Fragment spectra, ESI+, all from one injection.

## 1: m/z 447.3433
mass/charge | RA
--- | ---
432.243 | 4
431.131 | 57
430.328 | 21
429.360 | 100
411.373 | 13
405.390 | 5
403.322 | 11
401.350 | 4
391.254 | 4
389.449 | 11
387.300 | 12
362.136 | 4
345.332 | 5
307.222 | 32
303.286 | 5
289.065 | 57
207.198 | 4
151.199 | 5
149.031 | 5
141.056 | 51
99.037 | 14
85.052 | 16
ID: Ion formula probably C28H47O4+. This scan alone may not settle the call. Much of the strong signal is not assigned to this ion. RT 31.0 min.

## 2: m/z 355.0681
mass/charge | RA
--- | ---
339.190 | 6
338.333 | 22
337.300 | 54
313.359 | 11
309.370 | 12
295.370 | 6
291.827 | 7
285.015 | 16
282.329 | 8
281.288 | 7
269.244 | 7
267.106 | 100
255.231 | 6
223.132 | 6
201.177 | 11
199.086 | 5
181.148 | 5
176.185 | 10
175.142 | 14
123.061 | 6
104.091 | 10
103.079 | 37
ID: Likely siloxane background ion. This scan alone may not settle the call. (p = 0.93). RT 31.1 min.

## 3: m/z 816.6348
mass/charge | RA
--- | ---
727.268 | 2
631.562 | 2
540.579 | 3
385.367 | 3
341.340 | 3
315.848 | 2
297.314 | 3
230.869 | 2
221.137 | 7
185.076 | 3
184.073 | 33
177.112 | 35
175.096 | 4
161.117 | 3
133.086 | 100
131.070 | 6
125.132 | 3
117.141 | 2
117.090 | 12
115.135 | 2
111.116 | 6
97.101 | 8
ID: Small ions: 133.086 C6H13O3+, 131.070 C6H11O3+, 117.090 C6H13O2+, 111.116 C8H15+, 97.101 C7H13+. Formula: undetermined. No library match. RT 31.1 min.

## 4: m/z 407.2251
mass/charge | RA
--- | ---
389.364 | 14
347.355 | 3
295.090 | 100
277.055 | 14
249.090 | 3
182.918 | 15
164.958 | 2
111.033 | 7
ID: Composition C20H39O4S2+; not identified further. This scan alone may not settle the call. Much of the strong signal is not assigned to this ion. RT 31.1 min.

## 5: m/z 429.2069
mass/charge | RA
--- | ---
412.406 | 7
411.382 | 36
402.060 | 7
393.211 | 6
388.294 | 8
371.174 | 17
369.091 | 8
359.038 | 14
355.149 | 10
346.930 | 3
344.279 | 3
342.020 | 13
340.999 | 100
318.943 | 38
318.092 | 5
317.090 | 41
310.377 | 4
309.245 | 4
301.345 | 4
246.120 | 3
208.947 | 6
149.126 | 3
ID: Composition C20H38NaO4S2+; not identified further. Another ion of the same compound would help confirm this. RT 31.2 min.

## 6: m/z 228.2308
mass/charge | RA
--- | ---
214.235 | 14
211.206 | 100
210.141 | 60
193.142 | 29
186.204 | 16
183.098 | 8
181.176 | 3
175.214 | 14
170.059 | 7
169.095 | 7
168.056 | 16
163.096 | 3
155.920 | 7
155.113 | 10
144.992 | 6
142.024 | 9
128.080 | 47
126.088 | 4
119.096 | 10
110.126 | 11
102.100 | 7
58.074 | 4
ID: Ion formula probably C14H30NO+. Much of the strong signal is not assigned to this ion. RT 31.2 min.

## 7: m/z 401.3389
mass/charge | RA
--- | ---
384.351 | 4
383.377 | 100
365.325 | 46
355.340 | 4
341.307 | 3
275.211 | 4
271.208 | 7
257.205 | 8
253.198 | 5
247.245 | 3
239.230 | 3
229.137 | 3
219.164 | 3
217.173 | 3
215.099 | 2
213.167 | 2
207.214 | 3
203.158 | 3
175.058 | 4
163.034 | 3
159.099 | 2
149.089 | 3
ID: Ion formula probably C27H45O2+. This scan alone may not settle the call. Much of the strong signal is not assigned to this ion. RT 31.3 min.

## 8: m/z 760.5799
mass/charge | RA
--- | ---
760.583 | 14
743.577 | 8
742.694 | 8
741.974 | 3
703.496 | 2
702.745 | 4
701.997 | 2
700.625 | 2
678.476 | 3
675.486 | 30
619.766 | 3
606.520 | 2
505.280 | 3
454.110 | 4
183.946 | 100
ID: Ion formula probably C42H83NO8P+. This scan alone may not settle the call. Much of the strong signal is not assigned to this ion. RT 31.3 min.

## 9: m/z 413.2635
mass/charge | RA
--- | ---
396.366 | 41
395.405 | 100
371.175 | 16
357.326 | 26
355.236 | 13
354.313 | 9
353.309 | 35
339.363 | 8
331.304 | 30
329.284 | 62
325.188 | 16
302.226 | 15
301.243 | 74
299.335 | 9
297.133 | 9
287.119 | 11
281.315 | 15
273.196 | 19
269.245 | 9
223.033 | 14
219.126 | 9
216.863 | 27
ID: Ion formula probably C24H38NaO4+. This scan alone may not settle the call. RT 31.3 min.

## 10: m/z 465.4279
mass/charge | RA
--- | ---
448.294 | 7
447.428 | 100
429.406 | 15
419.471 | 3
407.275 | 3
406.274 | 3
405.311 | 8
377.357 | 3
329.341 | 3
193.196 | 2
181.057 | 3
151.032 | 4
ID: Composition C30H57O3+; not identified further. This scan alone may not settle the call. Much of the strong signal is not assigned to this ion. RT 31.4 min.

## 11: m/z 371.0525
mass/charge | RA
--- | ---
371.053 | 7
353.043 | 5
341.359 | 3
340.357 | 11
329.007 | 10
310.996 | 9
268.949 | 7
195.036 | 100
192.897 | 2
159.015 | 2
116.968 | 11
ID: Likely metal adduct ion. This scan alone may not settle the call. (p = 0.76). RT 31.4 min.

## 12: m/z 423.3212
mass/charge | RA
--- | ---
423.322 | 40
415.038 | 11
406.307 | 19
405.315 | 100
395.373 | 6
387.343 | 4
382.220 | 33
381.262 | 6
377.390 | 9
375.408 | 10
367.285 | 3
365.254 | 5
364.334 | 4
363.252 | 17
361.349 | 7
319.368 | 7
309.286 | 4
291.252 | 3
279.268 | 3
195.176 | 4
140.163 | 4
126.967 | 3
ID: Ion formula probably C27H44NaO2+. Another ion of the same compound would help confirm this. RT 31.5 min.

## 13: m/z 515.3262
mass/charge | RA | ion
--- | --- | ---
515.327 | 6 | precursor
459.264 | 43 | C27H40O4P+
403.202 | 100 | C23H32O4P+
347.140 | 17 | C19H24O4P+
ID: Likely formula C31H47O4P ([M+H]+, ion C31H48O4P+). (p = 0.85). RT 31.6 min.

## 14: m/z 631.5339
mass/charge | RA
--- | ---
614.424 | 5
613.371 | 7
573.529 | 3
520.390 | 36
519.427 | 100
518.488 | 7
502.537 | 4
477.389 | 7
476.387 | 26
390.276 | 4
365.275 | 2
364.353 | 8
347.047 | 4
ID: Likely inorganic or metal-containing ion. This scan alone may not settle the call. (p = 0.78). RT 31.6 min.

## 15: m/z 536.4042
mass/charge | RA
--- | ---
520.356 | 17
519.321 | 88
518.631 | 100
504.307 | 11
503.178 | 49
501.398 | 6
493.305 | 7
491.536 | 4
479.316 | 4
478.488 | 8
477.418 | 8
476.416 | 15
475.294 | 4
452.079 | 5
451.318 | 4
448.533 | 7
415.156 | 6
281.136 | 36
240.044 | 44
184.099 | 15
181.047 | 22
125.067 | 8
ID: Composition C28H59NO6P+; not identified further. This scan alone may not settle the call. RT 31.6 min.

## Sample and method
Species: Homo sapiens
Instrument: LTQ Orbitrap Velos
Study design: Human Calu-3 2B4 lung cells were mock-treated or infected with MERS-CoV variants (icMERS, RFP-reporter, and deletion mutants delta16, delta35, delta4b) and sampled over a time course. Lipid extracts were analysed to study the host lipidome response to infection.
Run details: method: lipidomics, positive mode; treatment: MERS-CoV delta16 mutant infection; material: Calu-3 2B4 cells; time: 0 hours
Title: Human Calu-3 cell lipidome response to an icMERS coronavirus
